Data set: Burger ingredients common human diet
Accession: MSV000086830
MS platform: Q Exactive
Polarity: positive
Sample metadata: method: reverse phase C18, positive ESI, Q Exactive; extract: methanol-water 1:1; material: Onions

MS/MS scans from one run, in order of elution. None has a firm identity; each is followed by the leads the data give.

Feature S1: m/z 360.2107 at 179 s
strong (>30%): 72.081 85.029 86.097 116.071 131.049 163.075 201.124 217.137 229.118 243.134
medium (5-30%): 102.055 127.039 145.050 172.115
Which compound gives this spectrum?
By mass alone: 145.050 C6H9O4+, 127.039 C6H7O3+, 116.071 C5H10NO2+, 102.055 C4H8NO2+, 86.097 C5H12N+, 85.029 C4H5O2+, 72.081 C4H10N+. Formula: undetermined. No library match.

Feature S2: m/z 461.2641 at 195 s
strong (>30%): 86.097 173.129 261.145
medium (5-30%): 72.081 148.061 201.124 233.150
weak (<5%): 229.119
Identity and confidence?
By mass alone: 173.129 C8H17N2O2+, 148.061 C5H10NO4+, 86.097 C5H12N+, 72.081 C4H10N+. Formula: undetermined. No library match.

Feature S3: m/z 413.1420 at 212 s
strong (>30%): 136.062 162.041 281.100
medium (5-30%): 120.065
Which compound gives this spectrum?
[M+H]+ of C15H20N6O8, probably N6-Threonylcarbamoyladenosine, CC(O)C(NC(=O)Nc1ncnc2c1ncn2C1OC(CO)C(O)C1O)C(=O)O. Class: Purine nucleosides.
Ranked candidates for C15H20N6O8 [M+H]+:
  N6-Threonylcarbamoyladenosine, CC(O)C(NC(=O)Nc1ncnc2c1ncn2C1OC(CO)C(O)C1O)C(=O)O, p=0.76
  something else, p=0.24
Peak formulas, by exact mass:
  120.065: C4H10NO3+
  136.062: C5H6N5+ protonated adenine
  162.041: C6H4N5O+
  281.100: C10H13N6O4+

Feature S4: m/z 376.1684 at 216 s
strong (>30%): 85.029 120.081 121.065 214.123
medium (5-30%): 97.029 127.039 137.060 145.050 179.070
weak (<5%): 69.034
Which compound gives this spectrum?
By mass alone: 145.050 C6H9O4+, 137.060 C8H9O2+, 127.039 C6H7O3+, 121.065 C8H9O+, 120.081 C8H10N+, 97.029 C5H5O2+, 85.029 C4H5O2+. Formula: undetermined. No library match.

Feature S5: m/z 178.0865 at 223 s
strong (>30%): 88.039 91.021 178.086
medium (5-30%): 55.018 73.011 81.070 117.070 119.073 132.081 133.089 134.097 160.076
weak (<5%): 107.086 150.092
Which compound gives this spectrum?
Tentative composition C10H12NO2+.
Peak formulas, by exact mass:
  55.018: C3H3O+
  81.070: C6H9+ loss of C4H3NO2
  88.039: C3H6NO2+ loss of C7H6
  107.086: C8H11+ loss of C2HNO2
  117.070: C9H9+ loss of CH3NO2
  132.081: C9H10N+ loss of CH2O2
  134.097: C9H12N+ loss of CO2
  150.092: C9H12NO+ loss of CO
  160.076: C10H10NO+ loss of H2O
  178.086: C10H12NO2+ precursor

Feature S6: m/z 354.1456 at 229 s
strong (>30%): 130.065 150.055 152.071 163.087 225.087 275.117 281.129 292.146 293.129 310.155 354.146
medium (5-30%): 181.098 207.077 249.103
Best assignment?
C19H20N3O4+; most likely C19H19N3O4 as [M+H]+. No structure assigned.
Ranked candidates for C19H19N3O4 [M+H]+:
  Cc1ncc(CO)c(C2NC(C(=O)O)Cc3c2[nH]c2ccccc32)c1O, p=0.46
  Cc1ncc(CO)c(C=NC(Cc2c[nH]c3ccccc23)C(=O)O)c1O, p=0.09
  O=C(O)C1=CC(=CC=NC(Cc2c[nH]c3ccccc23)C(=O)O)CCN1, p=0.03
  something else, p=0.42
Peak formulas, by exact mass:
  130.065: C9H8N+
  150.055: C8H8NO2+
  152.071: C8H10NO2+
  163.087: C9H11N2O+
  181.098: C9H13N2O2+
  207.077: C10H11N2O3+
  225.087: C10H13N2O4+
  249.103: C16H13N2O+
  275.117: C18H15N2O+ loss of CH5NO3
  281.129: C17H17N2O2+ loss of C2H3NO2
  292.146: C18H18N3O+ loss of CH2O3
  293.129: C18H17N2O2+ loss of CH3NO2
  310.155: C18H20N3O2+ loss of CO2
  354.146: C19H20N3O4+ precursor

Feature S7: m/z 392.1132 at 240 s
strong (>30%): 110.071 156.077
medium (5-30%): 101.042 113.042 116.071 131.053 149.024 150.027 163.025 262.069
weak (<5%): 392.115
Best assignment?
By mass alone: 156.077 C6H10N3O2+, 116.071 C5H10NO2+, 110.071 C5H8N3+. Candidate ion formulas, none certain: C14H22N3O8S+ 0.13. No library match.

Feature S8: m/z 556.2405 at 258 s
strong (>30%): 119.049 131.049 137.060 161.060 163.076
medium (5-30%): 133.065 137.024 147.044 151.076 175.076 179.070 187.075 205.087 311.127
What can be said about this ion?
Tentatively COc1cc(C(OC2OC(CO)C(O)C(O)C2O)C(CO)Oc2ccc(C=CCO)cc2OC)ccc1O or a related isomer (C26H34O12, [M+NH4]+).
Ranked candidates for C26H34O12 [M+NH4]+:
  Citrusin A, COc1cc(C=CCO)ccc1OC(CO)C(O)c1ccc(OC2OC(CO)C(O)C(O)C2O)c(OC)c1, p=0.30
  COc1ccc(C(OC2OC(CO)C(O)C(O)C2O)C(CO)Oc2ccc(C=CCO)cc2OC)cc1O, p=0.13
  COc1cc(C(OC2OC(CO)C(O)C(O)C2O)C(CO)Oc2ccc(C=CCO)cc2OC)ccc1O, p=0.11
  COc1cc(C(O)C(CO)Oc2ccc(C=CCOC3OC(CO)C(O)C(O)C3O)cc2OC)ccc1O, p=0.07
  COc1cc(C(O)C(COC2OC(CO)C(O)C(O)C2O)Oc2ccc(C=CCO)cc2OC)ccc1O, p=0.07
  something else, p=0.32
Peak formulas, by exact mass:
  119.049: C8H7O+
  131.049: C9H7O+
  133.065: C9H9O+
  137.024: C7H5O3+
  137.060: C8H9O2+
  147.044: C9H7O2+
  151.076: C9H11O2+
  161.060: C10H9O2+
  163.076: C10H11O2+
  175.076: C11H11O2+
  179.070: C10H11O3+
  187.075: C12H11O2+
  205.087: C12H13O3+
